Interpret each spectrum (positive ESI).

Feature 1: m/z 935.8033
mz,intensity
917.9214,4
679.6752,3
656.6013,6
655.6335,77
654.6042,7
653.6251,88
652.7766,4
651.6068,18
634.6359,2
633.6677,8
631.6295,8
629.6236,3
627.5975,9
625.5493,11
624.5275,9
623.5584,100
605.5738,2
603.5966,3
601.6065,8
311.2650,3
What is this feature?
Tentative composition C59H108NaO6+. RT = 29.0 min.
Peaks: 623.5584 = C37H76NaO5+; 653.6251 = C45H81O2+

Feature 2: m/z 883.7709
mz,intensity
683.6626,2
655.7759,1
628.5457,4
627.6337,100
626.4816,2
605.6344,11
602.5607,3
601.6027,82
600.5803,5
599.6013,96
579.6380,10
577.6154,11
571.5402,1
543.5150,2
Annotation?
Composition C55H104NaO6+; not identified further. This scan alone may not settle the call. RT = 29.0 min

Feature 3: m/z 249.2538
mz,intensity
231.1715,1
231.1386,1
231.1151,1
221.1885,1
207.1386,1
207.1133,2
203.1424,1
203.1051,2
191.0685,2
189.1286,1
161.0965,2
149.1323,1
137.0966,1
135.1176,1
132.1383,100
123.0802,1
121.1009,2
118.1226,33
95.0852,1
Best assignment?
By mass alone: 132.1383 C7H18NO+, 118.1226 C6H16NO+. RT = 29.1 min

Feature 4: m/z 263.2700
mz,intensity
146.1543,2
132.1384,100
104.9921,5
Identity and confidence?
Tentative composition C14H35N2O2+. RT = 29.2 min.
Peaks: 132.1384 = C7H18NO+ (C7H17NO lost)

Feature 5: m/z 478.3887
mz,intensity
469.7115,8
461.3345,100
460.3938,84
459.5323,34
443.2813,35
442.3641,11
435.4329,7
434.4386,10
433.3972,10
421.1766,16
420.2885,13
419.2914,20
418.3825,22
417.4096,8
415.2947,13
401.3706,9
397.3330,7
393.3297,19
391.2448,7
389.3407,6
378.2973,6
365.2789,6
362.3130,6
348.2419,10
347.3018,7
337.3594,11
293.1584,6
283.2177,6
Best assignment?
Tentative composition C29H52NO4+. Some main peaks are unassigned, so the spectrum may be mixed. RT = 29.1 min

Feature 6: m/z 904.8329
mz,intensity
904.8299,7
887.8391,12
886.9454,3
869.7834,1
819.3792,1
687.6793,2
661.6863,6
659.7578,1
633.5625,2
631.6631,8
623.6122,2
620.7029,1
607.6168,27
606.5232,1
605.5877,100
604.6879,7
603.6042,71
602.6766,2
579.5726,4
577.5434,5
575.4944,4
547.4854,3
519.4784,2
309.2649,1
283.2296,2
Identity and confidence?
Likely formula C57H106O6 ([M+NH4]+, ion C57H110NO6+). RT = 29.1 min

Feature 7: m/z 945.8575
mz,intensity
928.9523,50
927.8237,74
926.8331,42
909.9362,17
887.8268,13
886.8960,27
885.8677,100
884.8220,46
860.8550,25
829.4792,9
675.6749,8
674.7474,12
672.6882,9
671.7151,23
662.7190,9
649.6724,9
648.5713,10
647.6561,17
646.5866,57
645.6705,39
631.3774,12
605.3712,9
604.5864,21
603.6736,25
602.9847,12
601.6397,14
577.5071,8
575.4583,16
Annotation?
Tentative composition C59H113N2O6+. This ion alone may not settle the call. RT = 28.9 min

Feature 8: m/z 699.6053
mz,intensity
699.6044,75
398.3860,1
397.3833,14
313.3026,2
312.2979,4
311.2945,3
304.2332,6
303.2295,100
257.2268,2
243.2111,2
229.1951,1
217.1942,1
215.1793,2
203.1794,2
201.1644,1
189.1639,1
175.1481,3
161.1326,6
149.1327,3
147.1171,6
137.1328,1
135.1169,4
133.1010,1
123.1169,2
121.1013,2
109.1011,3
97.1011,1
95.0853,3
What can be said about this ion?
Likely SE 29:1/18:2, CCCCCC=CCC=CCCCCCCCC(=O)OC1CCC2(C)C(=CCC3C2CCC2(C)C(C(C)CCC(CC)C(C)C)CCC32)C1 or a close isomer (C47H80O2, [M+Na]+). Likely class: Steroids and steroid derivatives. RT = 29.2 min.
Possible structures for C47H80O2 [M+Na]+ (probability): SE 29:1/18:2, CCCCCC=CCC=CCCCCCCCC(=O)OC1CCC2(C)C(=CCC3C2CCC2(C)C(C(C)CCC(CC)C(C)C)CCC32)C1 (0.78); none of these (0.22)
Peaks: 147.1171 = C11H15+; 161.1326 = C12H17+; 303.2295 = C18H32NaO2+; 397.3833 = C29H49+; 699.6044 = C47H80NaO2+ (precursor)

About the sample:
Organism or sample type: Homo sapiens
Instrument: LTQ Velos ETD
Study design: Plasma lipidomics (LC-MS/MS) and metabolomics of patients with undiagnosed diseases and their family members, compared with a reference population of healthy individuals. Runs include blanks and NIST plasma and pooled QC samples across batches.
This injection: method: LC-MS/MS lipidomics, positive mode; material: blood plasma
Project: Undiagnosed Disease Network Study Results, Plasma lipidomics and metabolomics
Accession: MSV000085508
